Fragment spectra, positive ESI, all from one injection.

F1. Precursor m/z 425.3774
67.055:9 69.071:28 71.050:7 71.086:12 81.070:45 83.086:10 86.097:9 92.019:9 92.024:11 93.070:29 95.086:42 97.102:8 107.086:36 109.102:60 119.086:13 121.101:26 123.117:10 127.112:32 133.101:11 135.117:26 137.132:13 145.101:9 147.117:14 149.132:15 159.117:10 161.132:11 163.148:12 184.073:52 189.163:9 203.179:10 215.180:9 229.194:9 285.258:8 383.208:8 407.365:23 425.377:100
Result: By mass alone: 147.117 C11H15+, 145.101 C11H13+, 135.117 C10H15+, 133.101 C10H13+, 127.112 C8H15O+, 123.117 C9H15+, 121.101 C9H13+, 119.086 C9H11+, 109.102 C8H13+, 107.086 C8H11+, 97.102 C7H13+, 95.086 C7H11+, 93.070 C7H9+, 92.024 C4H2N3+, 86.097 C5H12N+, 83.086 C6H11+, 81.070 C6H9+, 71.086 C5H11+, 71.050 C4H7O+, 69.071 C5H9+, 67.055 C5H7+. Retention 10.5 min.

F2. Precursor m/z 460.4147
57.071:76[C4H9+] 59.061:6 67.055:7[C5H7+] 69.071:27[C5H9+] 71.086:76[C5H11+] 81.071:80[C6H9+] 83.086:18[C6H11+] 85.102:100[C6H13+] 89.060:9 93.070:22[C7H9+] 95.086:63[C7H11+] 97.102:8[C7H13+] 99.117:7[C7H15+] 105.070:12[C8H9+] 107.086:37[C8H11+] 109.101:66[C8H13+] 119.086:30[C9H11+] 121.101:30[C9H13+] 123.117:27[C9H15+] 125.096:11[C8H13O+] 127.112:21[C8H15O+] 133.101:25[C10H13+] 135.117:29[C10H15+] 137.133:19[C10H17+] 143.107:25[C8H15O2+] 147.117:19[C11H15+] 149.023:93 149.132:23[C11H17+] 159.117:9[C12H15+] 161.133:19[C12H17+] 163.148:6[C12H19+] 175.148:7[C13H19+] 189.164:10[C14H21+] 203.180:21[C15H23+] 215.180:6[C16H23+] 425.379:10[C30H49O+ loss of H2O + NH3]
Result: C30H54NO2+; most likely C30H50O2 as [M+NH4]+. No structure assigned. Confidence 0.88. Retention 10.8 min.

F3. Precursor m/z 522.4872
57.071:10[C4H9+] 60.045:100[C2H6NO+] 67.055:4 69.071:4[C5H9+] 71.086:7[C5H11+] 81.070:5[C6H9+] 85.102:3 89.060:4 92.019:3 92.024:5 94.103:3 95.086:7[C7H11+] 97.101:3 109.102:4 242.000:3 248.239:3 263.236:4 266.247:20 280.263:27 284.258:3 298.273:5 504.476:12 522.486:22[C33H64NO3+ precursor]
Result: C33H64NO3+; most likely C33H65NO4 as [M+H-H2O]+. No structure assigned. Confidence 0.84. Retention 11.1 min.

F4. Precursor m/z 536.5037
57.071:4 60.045:100[C2H6NO+] 67.055:3 69.071:3 71.086:3 81.070:9[C6H9+] 83.086:4 85.102:4 95.086:9[C7H11+] 109.101:3 256.264:2 262.253:12[C18H32N+] 263.237:9[C18H31O+] 280.263:41 298.273:14 299.063:12 376.690:2 518.491:11 536.503:17[C34H66NO3+ precursor]
Result: Composition C34H66NO3+; not identified further. Confidence 1.00. Retention 12.3 min.

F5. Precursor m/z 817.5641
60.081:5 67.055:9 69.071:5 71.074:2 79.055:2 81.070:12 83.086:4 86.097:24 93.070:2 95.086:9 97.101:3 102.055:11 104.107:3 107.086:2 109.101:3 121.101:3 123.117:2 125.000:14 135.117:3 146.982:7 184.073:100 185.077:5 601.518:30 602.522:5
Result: By mass alone: 102.055 C4H8NO2+, 95.086 C7H11+, 86.097 C5H12N+, 81.070 C6H9+, 67.055 C5H7+. Retention 12.7 min.

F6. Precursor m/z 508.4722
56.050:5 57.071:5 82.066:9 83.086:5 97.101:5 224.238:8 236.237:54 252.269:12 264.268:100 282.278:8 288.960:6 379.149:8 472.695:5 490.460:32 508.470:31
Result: Composition C32H62NO3+; not identified further. Retention 12.8 min.

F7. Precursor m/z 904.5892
66.950:3 67.055:14[C5H7+] 69.071:3 71.086:5[C5H11+] 79.055:7[C6H7+] 81.071:16[C6H9+] 85.101:6[C6H13+] 86.097:15[C5H12N+] 91.055:15[C7H7+] 93.070:6[C7H9+] 95.086:20[C7H11+] 97.101:3 105.070:6[C8H9+] 107.086:5[C8H11+] 109.101:5[C8H13+] 117.070:3 119.086:6[C9H11+] 123.081:3 133.101:3 184.073:48[C5H15NO4P+] 257.005:3 627.534:100 628.534:18
Result: Ion formula probably C47H87NO13P+. Confidence 0.72. Retention 12.9 min.

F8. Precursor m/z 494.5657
54.949:1 54.952:5 57.071:3[C4H9+] 58.066:1[C3H8N+] 71.086:2[C5H11+] 73.029:1 85.102:1[C6H13+] 128.071:1 268.301:1[C18H38N+] 270.315:11[C18H40N+] 271.318:1 329.369:1 449.377:1 494.566:100[C34H72N+ precursor]
Result: [M]+ of C34H72N; a weak lead is Dihexadecyldimethylammonium, CCCCCCCCCCCCCCCC[N+](C)(C)CCCCCCCCCCCCCCCC or something close to it. Confidence 0.55. Retention 13.2 min.
Candidates, with the chance of each: Dihexadecyldimethylammonium, CCCCCCCCCCCCCCCC[N+](C)(C)CCCCCCCCCCCCCCCC as [M]+ 0.46; dimethyl-octadecyl-tetradecylazanium, CCCCCCCCCCCCCCCCCC[N+](C)(C)CCCCCCCCCCCCCC as [M]+ 0.04; N,N-dimethyldotriacontan-1-amine, CCCCCCCCCCCCCCCCCCCCCCCCCCCCCCCCN(C)C as [M+H]+ 0.03; none of these 0.47

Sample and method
Organism or sample type: Homo sapiens
MS platform: Q-Exactive MS
Study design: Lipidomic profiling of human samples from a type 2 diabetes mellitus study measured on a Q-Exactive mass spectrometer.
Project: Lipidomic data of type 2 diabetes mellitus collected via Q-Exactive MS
Tags: metabolomics
MassIVE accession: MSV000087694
